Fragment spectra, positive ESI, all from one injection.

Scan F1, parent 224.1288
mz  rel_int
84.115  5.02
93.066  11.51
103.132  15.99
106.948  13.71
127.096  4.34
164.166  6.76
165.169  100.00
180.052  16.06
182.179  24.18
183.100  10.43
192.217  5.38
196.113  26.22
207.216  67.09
Ion formula probably C12H18NO3+. This scan alone may not settle the call. Much of the strong signal is not assigned to this ion. It comes off at 123 s.

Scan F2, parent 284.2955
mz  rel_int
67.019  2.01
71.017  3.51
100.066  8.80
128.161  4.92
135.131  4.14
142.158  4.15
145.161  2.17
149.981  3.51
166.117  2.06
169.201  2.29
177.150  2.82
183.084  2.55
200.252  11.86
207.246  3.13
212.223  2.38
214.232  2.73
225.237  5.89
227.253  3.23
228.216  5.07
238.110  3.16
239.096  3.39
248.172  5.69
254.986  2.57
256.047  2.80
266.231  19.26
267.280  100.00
Ion formula probably C18H38NO+. Much of the strong signal is not assigned to this ion. It comes off at 121 s.

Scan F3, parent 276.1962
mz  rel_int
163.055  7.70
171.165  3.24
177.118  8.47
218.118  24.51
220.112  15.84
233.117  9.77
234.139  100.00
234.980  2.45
C17H26NO2+; most likely C17H25NO2 as [M+H]+. No structure assigned. Much of the strong signal is not assigned to this ion. It comes off at 113 s.

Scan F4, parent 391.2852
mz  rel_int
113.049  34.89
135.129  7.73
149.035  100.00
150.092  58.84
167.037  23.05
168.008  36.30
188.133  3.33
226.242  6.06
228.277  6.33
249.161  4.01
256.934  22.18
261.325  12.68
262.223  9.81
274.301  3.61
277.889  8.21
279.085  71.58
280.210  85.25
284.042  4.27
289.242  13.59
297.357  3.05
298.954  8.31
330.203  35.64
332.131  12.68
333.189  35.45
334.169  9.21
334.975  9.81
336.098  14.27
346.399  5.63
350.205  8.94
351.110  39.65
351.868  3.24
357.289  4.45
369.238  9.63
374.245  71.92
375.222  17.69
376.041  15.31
Ion formula probably C24H39O4+. Much of the strong signal is not assigned to this ion. It comes off at 93 s.

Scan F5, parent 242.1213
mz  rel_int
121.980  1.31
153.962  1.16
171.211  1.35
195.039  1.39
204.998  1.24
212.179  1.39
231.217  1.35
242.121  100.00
Ion formula probably C12H20NO2S+. This scan alone may not settle the call. It comes off at 92 s.

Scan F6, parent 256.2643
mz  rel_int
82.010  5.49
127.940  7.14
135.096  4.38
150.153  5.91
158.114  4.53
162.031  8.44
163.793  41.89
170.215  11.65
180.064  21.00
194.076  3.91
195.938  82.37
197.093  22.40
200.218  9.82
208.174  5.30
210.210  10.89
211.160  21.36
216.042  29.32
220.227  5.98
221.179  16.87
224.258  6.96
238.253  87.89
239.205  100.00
Ion formula probably C16H34NO+. This scan alone may not settle the call. Much of the strong signal is not assigned to this ion. It comes off at 123 s.

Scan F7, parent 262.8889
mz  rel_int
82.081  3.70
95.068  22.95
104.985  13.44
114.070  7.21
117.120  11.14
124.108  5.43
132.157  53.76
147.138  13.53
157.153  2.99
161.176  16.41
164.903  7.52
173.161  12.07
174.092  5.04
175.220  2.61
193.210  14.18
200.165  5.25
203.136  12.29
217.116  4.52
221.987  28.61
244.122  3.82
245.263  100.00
Likely inorganic or metal-containing ion. This scan alone may not settle the call. It comes off at 115 s.

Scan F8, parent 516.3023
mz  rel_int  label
95.049  3.06
99.044  24.35  C5H7O2+
107.070  3.87
111.044  23.46  C6H7O2+
113.060  3.88
117.091  2.21
125.060  7.57  C7H9O2+
129.055  7.42  C6H9O3+
131.071  11.69  C6H11O3+
133.086  100.00  C6H13O3+
137.060  3.81
151.097  9.40  C6H15O4+
155.071  38.35  C8H11O3+
173.081  20.81  C8H13O4+
175.097  9.67  C8H15O4+
177.113  32.86  C8H17O4+
195.123  8.42  C8H19O5+
199.097  11.15  C10H15O4+
217.108  16.88  C10H17O5+
219.123  2.65
221.139  5.53  C10H21O5+
239.149  7.59  C10H23O6+
243.124  9.48  C12H19O5+
261.134  29.88  C12H21O6+
283.175  4.34  C12H27O7+
287.150  8.42
305.160  23.25
323.171  2.07
331.177  4.11
349.186  6.32
367.197  2.91
393.212  2.63
411.223  8.40  C18H35O10+
455.250  9.36  C20H39O11+ (loss of C2H7NO)
499.276  79.00  C22H43O12+ (loss of NH3)
516.302  4.16  C22H46NO12+ (precursor)
C22H46NO12+; most likely C22H42O12 as [M+NH4]+. No structure assigned. It comes off at 139 s.
Candidates for C22H42O12 [M+NH4]+, with the chance of each: OCCOCCOCCOCCOC1COC2C(OCCOCCOCCOCCO)COC12 0.11 | O=C(CCCCC(=O)OCCOCCOCCOCCO)OCCOCCOCCOCCO 0.05 | something else 0.84

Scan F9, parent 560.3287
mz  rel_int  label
95.049  2.36
99.044  26.32  C5H7O2+
107.070  2.95
111.044  20.18  C6H7O2+
113.060  3.37
117.091  2.68
125.060  7.65  C7H9O2+
129.055  5.97  C6H9O3+
131.071  10.83  C6H11O3+
133.086  100.00  C6H13O3+
137.060  4.72  C8H9O2+
151.097  7.12  C6H15O4+
155.071  32.71  C8H11O3+
173.081  15.33  C8H13O4+
175.097  8.70  C8H15O4+
177.113  32.25  C8H17O4+
195.123  7.70  C8H19O5+
199.097  10.33  C10H15O4+
217.108  12.22  C10H17O5+
219.123  3.17
221.139  5.69  C10H21O5+
239.150  6.51  C10H23O6+
243.124  9.73  C12H19O5+
261.134  20.34  C12H21O6+
283.175  3.00
287.149  6.62  C14H23O6+
305.160  20.32  C14H25O7+
331.176  4.33
349.186  8.36
375.204  2.21
393.212  2.27
411.222  2.58
455.250  4.77  C20H39O11+
499.276  6.35  C22H43O12+ (loss of C2H7NO)
543.302  42.65  C24H47O13+ (loss of NH3)
560.330  2.44  C24H50NO13+ (precursor)
C24H50NO13+; most likely C24H46O13 as [M+NH4]+. No structure assigned. It comes off at 138 s.

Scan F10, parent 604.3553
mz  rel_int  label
95.049  2.80
99.044  23.49  C5H7O2+
107.070  2.28
111.044  17.10  C6H7O2+
113.060  2.69
117.091  2.69
125.060  7.96  C7H9O2+
129.055  5.20  C6H9O3+
131.071  9.78  C6H11O3+
133.086  100.00  C6H13O3+
137.060  4.64  C8H9O2+
151.097  4.72  C6H15O4+
155.071  32.01  C8H11O3+
173.081  14.49  C8H13O4+
175.097  8.87  C8H15O4+
177.113  30.83  C8H17O4+
195.124  6.29  C8H19O5+
199.097  10.44  C10H15O4+
217.108  6.59  C10H17O5+
219.124  3.37
221.139  5.76  C10H21O5+
239.150  5.57  C10H23O6+
243.123  7.97  C12H19O5+
261.134  11.76  C12H21O6+
283.176  3.30
287.150  8.50  C14H23O6+
305.161  14.50  C14H25O7+
331.175  3.90
349.187  6.45
375.202  2.71
393.213  3.29
455.249  2.44
499.277  3.03
543.303  4.47  C24H47O13+ (loss of C2H7NO)
587.329  26.49  C26H51O14+ (loss of NH3)
604.357  2.15  C26H54NO14+ (precursor)
C26H54NO14+; most likely C26H50O14 as [M+NH4]+. No structure assigned. It comes off at 137 s.

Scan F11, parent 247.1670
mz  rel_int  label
103.998  4.28
124.087  100.00  C6H10N3+
153.868  4.82
247.170  12.31  C12H19N6+ (precursor)
Ion formula probably C12H19N6+. It comes off at 116 s.

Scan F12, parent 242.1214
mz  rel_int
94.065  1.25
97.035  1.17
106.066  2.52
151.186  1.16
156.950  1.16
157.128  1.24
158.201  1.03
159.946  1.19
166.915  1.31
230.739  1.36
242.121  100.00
C12H20NO2S+; most likely C12H19NO2S as [M+H]+. No structure assigned. It comes off at 114 s.

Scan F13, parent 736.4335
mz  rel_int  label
95.049  2.83
99.044  20.18  C5H7O2+
111.044  15.15  C6H7O2+
113.060  3.72
117.091  3.55
125.060  7.14  C7H9O2+
129.055  5.50  C6H9O3+
131.071  10.40  C6H11O3+
133.086  100.00  C6H13O3+
137.060  3.89
151.097  2.98
155.071  25.00  C8H11O3+
173.082  9.26  C8H13O4+
175.097  7.31  C8H15O4+
177.113  29.37  C8H17O4+
195.124  3.68
199.097  8.22  C10H15O4+
217.108  5.28  C10H17O5+
219.124  2.23
221.139  5.64  C10H21O5+
239.150  3.44
243.124  5.43  C12H19O5+
261.134  6.58  C12H21O6+
283.177  3.24
287.150  6.07  C14H23O6+
305.160  5.63  C14H25O7+
331.176  4.19  C16H27O7+
349.187  3.50
375.203  3.05
719.410  6.18  C32H63O17+ (loss of NH3)
Ion formula probably C32H66NO17+. It comes off at 139 s.

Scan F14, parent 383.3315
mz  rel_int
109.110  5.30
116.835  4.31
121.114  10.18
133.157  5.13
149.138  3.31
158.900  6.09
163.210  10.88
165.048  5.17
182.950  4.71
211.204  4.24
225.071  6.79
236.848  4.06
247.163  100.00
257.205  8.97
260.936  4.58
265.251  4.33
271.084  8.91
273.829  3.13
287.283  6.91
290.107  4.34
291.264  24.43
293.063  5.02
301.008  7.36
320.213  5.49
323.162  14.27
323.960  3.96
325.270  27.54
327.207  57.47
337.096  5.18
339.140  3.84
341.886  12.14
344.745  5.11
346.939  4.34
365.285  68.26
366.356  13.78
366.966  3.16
Ion formula probably C27H43O+. This scan alone may not settle the call. Much of the strong signal is not assigned to this ion. It comes off at 118 s.

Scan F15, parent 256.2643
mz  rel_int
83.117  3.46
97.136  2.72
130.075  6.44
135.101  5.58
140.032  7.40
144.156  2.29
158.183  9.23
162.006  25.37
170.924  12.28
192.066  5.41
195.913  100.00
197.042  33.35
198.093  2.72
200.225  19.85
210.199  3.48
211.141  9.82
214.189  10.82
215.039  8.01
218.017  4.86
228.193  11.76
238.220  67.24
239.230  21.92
Ion formula probably C16H34NO+. This scan alone may not settle the call. Much of the strong signal is not assigned to this ion. It comes off at 102 s.

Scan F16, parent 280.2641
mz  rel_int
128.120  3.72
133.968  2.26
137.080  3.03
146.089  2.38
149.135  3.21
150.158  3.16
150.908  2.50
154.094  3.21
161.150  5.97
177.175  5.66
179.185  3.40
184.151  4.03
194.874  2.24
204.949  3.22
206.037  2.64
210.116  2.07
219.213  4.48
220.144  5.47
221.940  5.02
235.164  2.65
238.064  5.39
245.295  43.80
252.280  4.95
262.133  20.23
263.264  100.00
Ion formula probably C18H34NO+. This scan alone may not settle the call. Much of the strong signal is not assigned to this ion. It comes off at 107 s.

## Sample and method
Organism: Homo sapiens
Mass spectrometer: LTQ Orbitrap Velos
Strain: HEK293T-ACE2
Material: cells
Treatment: mock infection
Dataset: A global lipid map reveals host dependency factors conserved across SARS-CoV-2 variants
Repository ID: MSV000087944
